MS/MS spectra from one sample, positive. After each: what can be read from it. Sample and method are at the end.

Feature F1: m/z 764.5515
S above 30% of base peak: [213.1587 227.1744 233.1892 [C16H25O+] 277.2152 [C18H29O2+] 312.2278 326.2428 340.2591 425.3100 [C21H45O8+] 439.3267 [C25H45NO5+•]]
M 10-30%: [86.0959 87.0434 [C4H7O2+] 89.0591 [C4H9O2+] 121.0647 [C8H9O+] 133.0851 [C6H13O3+] 147.0796 [C10H11O+] 149.0954 [C10H13O+] 165.0904 [C10H13O2+] 184.0727 [C9H12O4+•] 185.1644 199.1799 259.2055 [C18H27O+] 411.3333 453.3419 [C23H49O8+] 538.3963]
W below 10%: [133.1006 [C10H13+] 193.1211 [C12H17O2+] 281.2218 552.4126]
-> Ion formula probably C40H78NO12+. A better scan would help confirm this. Retention time: 10.4 min.

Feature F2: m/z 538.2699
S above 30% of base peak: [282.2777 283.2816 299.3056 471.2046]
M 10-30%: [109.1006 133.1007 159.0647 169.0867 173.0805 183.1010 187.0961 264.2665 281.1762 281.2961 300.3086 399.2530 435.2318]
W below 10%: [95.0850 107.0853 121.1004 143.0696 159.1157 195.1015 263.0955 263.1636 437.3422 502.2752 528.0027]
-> Fragments with one fitting formula: 173.0805 C8H13O4+, 159.1157 C12H15+, 159.0647 C7H11O4+, 143.0696 C7H11O3+, 133.1007 C10H13+, 121.1004 C9H13+, 109.1006 C8H13+, 107.0853 C8H11+, 95.0850 C7H11+. Retention time: 10.6 min.

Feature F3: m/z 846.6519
S above 30% of base peak: [115.1112 [C7H15O+] 117.0906 [C6H13O2+] 173.1534 [C10H21O2+]]
M 10-30%: [59.0488 [C3H7O+] 115.0747 [C6H11O2+]]
W below 10%: [55.9878 67.9822 81.0251 116.9341 133.1006 [C10H13+] 145.1007 [C11H13+] 157.1221 [C9H17O2+] 158.1161 [C8H16NO2+] 183.7891 224.2180 265.7108 271.2037 374.6830 769.4603 771.7660 790.5179]
-> Ion C43H92NO14+, likely [M+NH4]+ of C43H88O14; structure open. Retention time: 11.0 min.
Possible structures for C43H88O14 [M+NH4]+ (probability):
  CCCCOCC(C)OCC(C)OCC(C)OCC(C)OCC(C)OCC(C)OCC(C)OCC(C)OCC(C)OCC(C)OCC(C)OCC(C)OCC(C)O (in silico) 0.17
  CCCCOC(C)COC(C)COC(C)COC(C)COC(C)COC(C)COC(C)COC(C)COC(C)COC(C)COC(C)COC(C)COC(C)CO 0.09
  other 0.74

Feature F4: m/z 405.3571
S above 30% of base peak: [89.0593 133.0855]
M 10-30%: [71.0851 [C5H11+] 85.1007 [C6H13+] 107.0698 [C4H11O3+] 151.0961 [C6H15O4+] 195.1223 [C8H19O5+]]
W below 10%: [57.0695 [C4H9+] 97.1006 113.0958 [C7H13O+] 130.0857 177.1118 265.1584]
-> Tentatively 2-[2-[2-(2-pentadecoxyethoxy)ethoxy]ethoxy]ethanol, CCCCCCCCCCCCCCCOCCOCCOCCOCCO or a related isomer (C23H48O5, [M+H]+). Retention time: 11.1 min.
Possible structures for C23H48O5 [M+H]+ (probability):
  2-[2-[2-(2-pentadecoxyethoxy)ethoxy]ethoxy]ethanol, CCCCCCCCCCCCCCCOCCOCCOCCOCCO 0.69
  other 0.31

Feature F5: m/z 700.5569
S above 30% of base peak: [89.0592 [C4H9O2+] 133.0853 [C6H13O3+]]
M 10-30%: [71.0850 [C5H11+] 85.1005 [C6H13+] 177.1122 [C8H17O4+]]
W below 10%: [57.0696 [C4H9+] 87.0433 [C4H7O2+] 97.1001 [C7H13+] 107.0699 [C4H11O3+] 109.1008 [C8H13+] 117.0899 [C6H13O2+] 121.0830 123.1162 [C9H15+] 130.0848 171.9402 182.8589 215.8676 243.0007 243.8007 281.7903 391.7111 401.9310 469.9100 474.1392 506.1794 526.2776 655.3207 688.9672]
-> Tentatively CCCCCCCCCCCCCCCCOCCOCCOCCOCCOCCOCCOCCOCCOCCOCCO or a related isomer (C36H74O11, [M+NH4]+). Class: Organooxygen compounds. Retention time: 11.2 min.
Possible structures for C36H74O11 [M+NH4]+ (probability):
  CCCCCCCCCCCCCCCCOCCOCCOCCOCCOCCOCCOCCOCCOCCOCCO 0.40
  other 0.60

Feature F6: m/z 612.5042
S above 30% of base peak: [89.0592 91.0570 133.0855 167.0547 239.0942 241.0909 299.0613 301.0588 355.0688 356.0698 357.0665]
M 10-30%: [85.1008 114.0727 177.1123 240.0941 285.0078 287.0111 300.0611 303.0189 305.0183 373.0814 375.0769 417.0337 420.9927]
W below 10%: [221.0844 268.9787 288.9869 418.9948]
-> Composition C32H70NO9+; not identified further. A better scan would help confirm this. Retention time: 11.3 min.

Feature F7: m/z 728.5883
S above 30% of base peak: [89.0592 133.0854]
M 10-30%: [71.0852 [C5H11+] 85.1007 [C6H13+] 97.1006 [C7H13+] 107.0697 [C4H11O3+] 117.0905 [C6H13O2+] 177.1116]
W below 10%: [57.0695 [C4H9+] 73.0644 [C4H9O+] 83.0850 [C6H11+] 87.0437 [C4H7O2+] 99.1162 [C7H15+] 111.1163 [C8H15+] 130.0858 131.0698 [C6H11O3+]]
-> Tentatively CCCCCCCCCCCCCCCCCCOCCOCCOCCOCCOCCOCCOCCOCCOCCOCCO or a related isomer (C38H78O11, [M+NH4]+). Class: Organooxygen compounds. Retention time: 11.8 min.
Possible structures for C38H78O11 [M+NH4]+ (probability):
  CCCCCCCCCCCCCCCCCCOCCOCCOCCOCCOCCOCCOCCOCCOCCOCCO 0.68
  other 0.32

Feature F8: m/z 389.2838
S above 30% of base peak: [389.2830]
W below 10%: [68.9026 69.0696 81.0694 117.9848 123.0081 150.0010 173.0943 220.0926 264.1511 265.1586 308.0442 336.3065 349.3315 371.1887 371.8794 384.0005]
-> Ion formula probably C28H37O+. A better scan would help confirm this. Retention time: 11.9 min.

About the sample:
Source given for the study: environmental samples
MS platform: LTQ Orbitrap Elite
Run details: method: positive mode DDA LC-MS/MS, LTQ Orbitrap Elite; material: seawater dissolved organic matter; extract: PPL solid-phase extraction; setting: coastal pier, diel sampling
Study: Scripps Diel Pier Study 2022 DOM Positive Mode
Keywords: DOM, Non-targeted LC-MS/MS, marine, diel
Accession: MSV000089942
